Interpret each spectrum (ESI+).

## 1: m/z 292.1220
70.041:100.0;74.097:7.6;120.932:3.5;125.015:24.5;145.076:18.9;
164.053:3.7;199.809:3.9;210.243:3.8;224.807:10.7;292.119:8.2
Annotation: By mass alone: 145.076 C9H9N2+, 74.097 C4H12N+. No confident formula. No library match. It comes off at 123 s.

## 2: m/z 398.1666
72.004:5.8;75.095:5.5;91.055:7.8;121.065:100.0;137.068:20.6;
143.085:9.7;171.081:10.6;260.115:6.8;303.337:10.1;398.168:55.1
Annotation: By mass alone: 121.065 C8H9O+, 91.055 C7H7+. No confident formula. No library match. It comes off at 177 s.

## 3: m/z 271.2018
70.066:100.0 C4H8N+;72.081:8.0 C4H10N+ (loss of C10H17NO3);93.882:3.6;126.055:8.2 C6H8NO2+ (loss of C8H19NO);169.134:3.5;
174.149:8.9 C9H20NO2+ (loss of C5H7NO);225.229:3.9;235.086:3.8;253.097:12.8;253.285:3.6;
271.201:9.4 precursor
Annotation: Likely formula C14H26N2O3 ([M+H]+, ion C14H27N2O3+). Class: Carboxylic acids and derivatives. Confidence 0.74. It comes off at 190 s.

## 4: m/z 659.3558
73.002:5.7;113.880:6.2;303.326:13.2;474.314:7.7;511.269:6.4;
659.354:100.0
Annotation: Best ion formula, uncertain: C38H52NaO8+. It comes off at 381 s.

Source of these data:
Organism: Escherichia coli
Instrument: Q Exactive HF
Preparation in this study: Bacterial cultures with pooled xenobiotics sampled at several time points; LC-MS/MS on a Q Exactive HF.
Time: time point 5
Method: Q Exactive HF
Project: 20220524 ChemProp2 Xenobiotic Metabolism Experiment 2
